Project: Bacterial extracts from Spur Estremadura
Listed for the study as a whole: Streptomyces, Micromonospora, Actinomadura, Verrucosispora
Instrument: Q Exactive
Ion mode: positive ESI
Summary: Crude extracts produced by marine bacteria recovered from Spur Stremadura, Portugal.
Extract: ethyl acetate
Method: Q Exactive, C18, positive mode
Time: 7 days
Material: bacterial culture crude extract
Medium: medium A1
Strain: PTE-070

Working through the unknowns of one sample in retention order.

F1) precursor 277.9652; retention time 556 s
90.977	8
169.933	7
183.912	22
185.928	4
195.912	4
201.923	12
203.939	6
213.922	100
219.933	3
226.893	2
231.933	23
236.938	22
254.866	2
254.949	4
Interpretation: Reads as inorganic or metal-containing ion. Confidence 0.80.

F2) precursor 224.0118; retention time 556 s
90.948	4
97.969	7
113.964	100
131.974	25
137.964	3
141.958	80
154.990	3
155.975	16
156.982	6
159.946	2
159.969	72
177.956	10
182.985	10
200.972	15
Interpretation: Reads as inorganic or metal-containing ion. Confidence 0.80.

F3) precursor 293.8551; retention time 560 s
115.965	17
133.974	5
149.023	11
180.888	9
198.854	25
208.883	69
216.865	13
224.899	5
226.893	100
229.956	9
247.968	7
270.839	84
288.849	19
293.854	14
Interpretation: Reads as inorganic or metal-containing ion. Confidence 0.80.

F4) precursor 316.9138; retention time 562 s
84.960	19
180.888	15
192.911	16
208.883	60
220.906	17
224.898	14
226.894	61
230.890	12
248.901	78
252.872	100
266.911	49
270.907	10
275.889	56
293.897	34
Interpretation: Reads as inorganic or metal-containing ion. Confidence 0.80.

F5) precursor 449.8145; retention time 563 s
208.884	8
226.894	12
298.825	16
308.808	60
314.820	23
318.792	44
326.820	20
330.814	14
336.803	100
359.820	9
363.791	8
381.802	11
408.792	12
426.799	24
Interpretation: Reads as inorganic or metal-containing ion. Confidence 0.80.

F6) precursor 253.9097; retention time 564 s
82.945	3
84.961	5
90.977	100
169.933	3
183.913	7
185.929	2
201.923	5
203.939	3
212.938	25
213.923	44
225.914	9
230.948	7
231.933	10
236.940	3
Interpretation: Reads as inorganic or metal-containing ion. Confidence 0.80.

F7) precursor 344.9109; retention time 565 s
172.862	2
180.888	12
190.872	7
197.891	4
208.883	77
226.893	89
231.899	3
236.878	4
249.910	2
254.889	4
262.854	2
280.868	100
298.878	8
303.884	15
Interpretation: Reads as inorganic or metal-containing ion. Confidence 0.80.

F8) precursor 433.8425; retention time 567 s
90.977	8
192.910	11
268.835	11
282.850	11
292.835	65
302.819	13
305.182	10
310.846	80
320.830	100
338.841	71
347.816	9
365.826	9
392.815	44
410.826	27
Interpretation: Reads as inorganic or metal-containing ion. Confidence 0.80.

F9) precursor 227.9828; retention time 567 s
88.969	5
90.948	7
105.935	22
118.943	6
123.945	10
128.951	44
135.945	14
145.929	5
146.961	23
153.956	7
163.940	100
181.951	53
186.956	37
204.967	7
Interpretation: Reads as inorganic or metal-containing ion. Confidence 0.80.

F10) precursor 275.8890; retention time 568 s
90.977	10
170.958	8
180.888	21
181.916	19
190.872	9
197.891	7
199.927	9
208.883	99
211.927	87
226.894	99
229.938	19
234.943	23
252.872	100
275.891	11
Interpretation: Reads as inorganic or metal-containing ion. Confidence 0.80.

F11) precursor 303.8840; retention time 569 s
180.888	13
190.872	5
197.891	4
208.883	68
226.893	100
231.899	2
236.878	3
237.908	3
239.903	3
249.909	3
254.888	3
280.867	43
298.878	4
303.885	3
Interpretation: Reads as inorganic or metal-containing ion. Confidence 0.80.

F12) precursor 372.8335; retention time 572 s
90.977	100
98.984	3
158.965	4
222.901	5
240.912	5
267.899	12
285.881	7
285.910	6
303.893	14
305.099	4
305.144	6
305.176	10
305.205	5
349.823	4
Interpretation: Reads as inorganic or metal-containing ion. Confidence 0.80.

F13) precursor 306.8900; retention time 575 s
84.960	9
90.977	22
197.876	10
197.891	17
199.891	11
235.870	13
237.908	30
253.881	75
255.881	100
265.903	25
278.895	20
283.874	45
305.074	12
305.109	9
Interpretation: Reads as inorganic or metal-containing ion. Confidence 0.80.

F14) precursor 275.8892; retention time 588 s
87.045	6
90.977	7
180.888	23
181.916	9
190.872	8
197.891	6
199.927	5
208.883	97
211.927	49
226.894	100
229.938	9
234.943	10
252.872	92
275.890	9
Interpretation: Reads as inorganic or metal-containing ion. Confidence 0.80.

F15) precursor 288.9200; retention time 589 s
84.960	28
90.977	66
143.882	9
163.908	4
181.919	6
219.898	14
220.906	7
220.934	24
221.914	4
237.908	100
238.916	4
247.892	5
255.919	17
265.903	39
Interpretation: Reads as inorganic or metal-containing ion. Confidence 0.80.

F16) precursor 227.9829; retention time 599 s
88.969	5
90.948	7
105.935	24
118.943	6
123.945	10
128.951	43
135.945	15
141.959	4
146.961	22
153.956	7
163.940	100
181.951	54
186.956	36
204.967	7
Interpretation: Reads as inorganic or metal-containing ion. Confidence 0.80.

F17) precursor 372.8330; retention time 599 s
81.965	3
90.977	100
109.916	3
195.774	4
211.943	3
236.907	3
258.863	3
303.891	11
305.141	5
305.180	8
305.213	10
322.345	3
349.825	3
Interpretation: Reads as inorganic or metal-containing ion. Confidence 0.80.

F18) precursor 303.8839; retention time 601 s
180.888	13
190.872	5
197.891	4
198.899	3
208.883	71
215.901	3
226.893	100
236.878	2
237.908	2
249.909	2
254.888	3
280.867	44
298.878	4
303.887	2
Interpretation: Reads as inorganic or metal-containing ion. Confidence 0.80.

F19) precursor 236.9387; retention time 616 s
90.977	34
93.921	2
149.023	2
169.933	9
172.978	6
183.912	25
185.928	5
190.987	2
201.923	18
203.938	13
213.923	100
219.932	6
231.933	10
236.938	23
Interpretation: Reads as inorganic or metal-containing ion. Confidence 0.80.

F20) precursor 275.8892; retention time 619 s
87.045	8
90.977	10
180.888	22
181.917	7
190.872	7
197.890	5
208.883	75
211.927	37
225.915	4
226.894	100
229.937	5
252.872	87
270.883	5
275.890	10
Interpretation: Reads as inorganic or metal-containing ion. Confidence 0.80.

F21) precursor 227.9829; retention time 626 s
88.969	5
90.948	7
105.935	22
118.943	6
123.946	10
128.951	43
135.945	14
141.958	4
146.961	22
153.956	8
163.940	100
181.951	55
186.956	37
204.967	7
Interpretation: Reads as inorganic or metal-containing ion. Confidence 0.80.

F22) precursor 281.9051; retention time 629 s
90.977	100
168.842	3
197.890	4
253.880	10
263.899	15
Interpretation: Reads as inorganic or metal-containing ion. Confidence 0.80.

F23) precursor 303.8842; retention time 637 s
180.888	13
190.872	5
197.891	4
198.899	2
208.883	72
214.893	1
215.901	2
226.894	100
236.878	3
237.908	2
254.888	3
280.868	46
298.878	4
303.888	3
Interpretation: Reads as inorganic or metal-containing ion. Confidence 0.80.

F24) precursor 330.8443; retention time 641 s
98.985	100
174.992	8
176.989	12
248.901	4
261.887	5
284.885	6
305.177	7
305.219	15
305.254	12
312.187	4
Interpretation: Reads as inorganic or metal-containing ion. Confidence 0.80.

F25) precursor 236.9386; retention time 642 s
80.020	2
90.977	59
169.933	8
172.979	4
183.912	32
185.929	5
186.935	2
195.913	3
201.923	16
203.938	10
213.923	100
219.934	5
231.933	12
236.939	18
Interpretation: Reads as inorganic or metal-containing ion. Confidence 0.80.

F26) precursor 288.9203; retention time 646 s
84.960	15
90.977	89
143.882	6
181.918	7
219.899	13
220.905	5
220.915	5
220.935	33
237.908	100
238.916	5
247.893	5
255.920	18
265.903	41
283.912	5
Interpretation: Reads as inorganic or metal-containing ion. Confidence 0.80.

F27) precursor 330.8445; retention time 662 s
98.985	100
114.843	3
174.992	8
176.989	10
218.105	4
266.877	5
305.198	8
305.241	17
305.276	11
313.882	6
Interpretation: Reads as inorganic or metal-containing ion. Confidence 0.80.

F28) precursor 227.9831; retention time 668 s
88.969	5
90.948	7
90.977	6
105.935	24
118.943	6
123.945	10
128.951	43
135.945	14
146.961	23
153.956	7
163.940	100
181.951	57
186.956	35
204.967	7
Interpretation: Reads as inorganic or metal-containing ion. Confidence 0.80.

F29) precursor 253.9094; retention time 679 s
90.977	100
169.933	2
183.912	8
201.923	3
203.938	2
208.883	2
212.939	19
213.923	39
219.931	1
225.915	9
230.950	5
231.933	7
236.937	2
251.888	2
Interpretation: Reads as inorganic or metal-containing ion. Confidence 0.80.
